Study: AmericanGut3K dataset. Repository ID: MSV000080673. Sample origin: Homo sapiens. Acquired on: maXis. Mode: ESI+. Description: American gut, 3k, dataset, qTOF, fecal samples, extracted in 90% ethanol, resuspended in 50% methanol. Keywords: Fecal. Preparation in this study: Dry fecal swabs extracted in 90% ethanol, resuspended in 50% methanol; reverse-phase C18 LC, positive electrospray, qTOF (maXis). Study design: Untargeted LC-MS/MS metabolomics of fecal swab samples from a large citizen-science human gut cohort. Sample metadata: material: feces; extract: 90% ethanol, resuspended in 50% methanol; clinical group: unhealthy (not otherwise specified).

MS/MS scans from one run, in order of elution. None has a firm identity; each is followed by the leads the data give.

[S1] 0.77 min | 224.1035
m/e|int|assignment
224.1018|5.4|C10H14N3O3+ precursor
213.9824|7.5|
208.0923|4.8|
207.0918|9.0|
206.0909|36.8|C10H12N3O2+ (H2O lost)
205.1112|6.3|
193.0888|10.2|
190.9699|8.1|
189.0690|6.3|
178.0927|5.4|
174.0334|4.8|
165.0525|9.6|
162.0555|100.0|C9H8NO2+ (CH6N2O lost)
159.9640|9.3|
159.0608|8.1|
150.0490|7.2|
144.0430|6.3|
143.0575|6.0|
127.9888|5.1|
125.0586|9.6|C7H9O2+ (C3H5N3O lost)
119.0028|6.6|
112.0483|5.1|
111.1215|11.7|
97.9670|6.6|
Annotation: Tentative composition C10H14N3O3+. This scan alone may not settle the call.

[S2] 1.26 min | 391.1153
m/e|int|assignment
391.1139|100.0|C18H19N2O8+ precursor
389.1919|2.2|
389.1537|1.9|
373.0927|1.9|
361.0915|2.4|
347.1931|1.7|
337.9276|2.9|
327.0920|2.1|
292.1142|2.9|
278.0103|1.6|
274.9285|1.7|
269.0834|1.8|
268.0805|7.4|C12H14NO6+
254.1010|1.8|
254.0654|3.0|
250.0724|4.4|
216.1391|2.1|
186.0569|1.9|
126.0217|2.3|
125.0427|4.2|
124.0392|79.3|C6H6NO2+
107.0296|4.3|
106.0301|3.3|
81.0357|2.0|
78.0331|2.8|
Annotation: Tentatively O=C(OC1C(O)C(O)C(OC(=O)c2cccnc2)C(O)C1O)c1cccnc1 or a related isomer (C18H18N2O8, [M+H]+). Likely class: Pyridines and derivatives.
Structure candidates for C18H18N2O8 [M+H]+, most likely first: 0.14 O=C(OC1C(O)C(O)C(OC(=O)c2cccnc2)C(O)C1O)c1cccnc1; 0.05 O=C(OCC1OC(OC(=O)c2cccnc2)C(O)C(O)C1O)c1cccnc1 (in silico); 0.81 not listed

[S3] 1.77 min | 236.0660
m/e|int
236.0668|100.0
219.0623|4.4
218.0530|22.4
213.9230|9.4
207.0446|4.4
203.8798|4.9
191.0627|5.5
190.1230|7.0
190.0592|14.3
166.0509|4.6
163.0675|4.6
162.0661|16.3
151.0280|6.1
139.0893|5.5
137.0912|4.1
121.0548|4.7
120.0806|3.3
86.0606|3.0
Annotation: Tentative composition C10H10N3O4+. This scan alone may not settle the call.

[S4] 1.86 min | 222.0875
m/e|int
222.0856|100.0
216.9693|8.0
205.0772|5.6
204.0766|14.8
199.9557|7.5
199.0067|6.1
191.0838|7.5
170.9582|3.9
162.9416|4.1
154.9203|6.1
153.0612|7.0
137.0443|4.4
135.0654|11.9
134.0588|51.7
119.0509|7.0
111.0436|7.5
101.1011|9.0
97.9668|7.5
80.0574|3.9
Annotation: Tentative composition C10H12N3O3+. This spectrum alone may not be enough to confirm it.

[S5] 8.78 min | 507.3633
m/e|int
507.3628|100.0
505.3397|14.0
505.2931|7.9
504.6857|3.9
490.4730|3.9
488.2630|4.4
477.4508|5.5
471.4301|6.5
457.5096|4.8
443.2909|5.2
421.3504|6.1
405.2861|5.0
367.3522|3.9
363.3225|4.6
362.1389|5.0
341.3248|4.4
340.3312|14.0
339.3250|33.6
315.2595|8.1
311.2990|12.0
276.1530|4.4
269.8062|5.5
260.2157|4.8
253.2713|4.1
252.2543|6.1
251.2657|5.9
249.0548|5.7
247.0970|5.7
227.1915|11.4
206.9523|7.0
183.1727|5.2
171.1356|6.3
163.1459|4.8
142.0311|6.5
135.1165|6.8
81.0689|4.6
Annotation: Fragments with one fitting formula: 135.1165 C10H15+, 81.0689 C6H9+.

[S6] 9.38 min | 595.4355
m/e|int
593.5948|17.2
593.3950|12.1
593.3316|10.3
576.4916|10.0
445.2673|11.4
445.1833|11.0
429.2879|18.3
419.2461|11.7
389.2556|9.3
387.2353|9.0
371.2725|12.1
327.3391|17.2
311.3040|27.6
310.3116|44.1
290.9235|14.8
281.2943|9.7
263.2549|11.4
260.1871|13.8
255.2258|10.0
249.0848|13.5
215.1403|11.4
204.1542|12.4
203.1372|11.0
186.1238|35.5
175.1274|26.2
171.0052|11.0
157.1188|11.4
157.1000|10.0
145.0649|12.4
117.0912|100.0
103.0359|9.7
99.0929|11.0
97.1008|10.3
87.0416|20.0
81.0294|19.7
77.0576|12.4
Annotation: Fragments with one fitting formula: 117.0912 C6H13O2+, 97.1008 C7H13+.

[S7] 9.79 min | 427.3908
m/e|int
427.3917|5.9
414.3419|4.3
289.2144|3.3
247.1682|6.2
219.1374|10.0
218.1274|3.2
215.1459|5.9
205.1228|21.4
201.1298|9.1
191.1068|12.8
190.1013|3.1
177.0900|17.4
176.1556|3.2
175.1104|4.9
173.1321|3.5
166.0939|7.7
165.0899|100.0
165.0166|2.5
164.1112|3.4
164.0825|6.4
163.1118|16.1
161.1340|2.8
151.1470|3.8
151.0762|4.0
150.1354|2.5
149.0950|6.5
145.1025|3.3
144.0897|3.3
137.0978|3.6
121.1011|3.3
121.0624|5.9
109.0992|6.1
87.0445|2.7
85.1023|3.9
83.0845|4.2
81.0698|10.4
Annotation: Tentative composition C30H51O+. This scan alone may not settle the call. Much of the strong signal is not assigned to this ion.

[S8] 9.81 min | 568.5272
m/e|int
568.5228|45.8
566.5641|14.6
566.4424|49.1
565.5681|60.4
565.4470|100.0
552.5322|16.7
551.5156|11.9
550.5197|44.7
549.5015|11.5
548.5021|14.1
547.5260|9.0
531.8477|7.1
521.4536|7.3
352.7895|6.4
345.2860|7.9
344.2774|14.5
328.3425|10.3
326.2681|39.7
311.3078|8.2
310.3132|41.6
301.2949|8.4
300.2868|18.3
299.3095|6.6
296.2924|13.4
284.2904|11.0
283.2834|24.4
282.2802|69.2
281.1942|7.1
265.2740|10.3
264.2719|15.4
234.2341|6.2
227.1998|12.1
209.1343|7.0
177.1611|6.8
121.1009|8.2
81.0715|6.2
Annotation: Composition C35H70NO4+; not identified further. This scan alone may not settle the call.
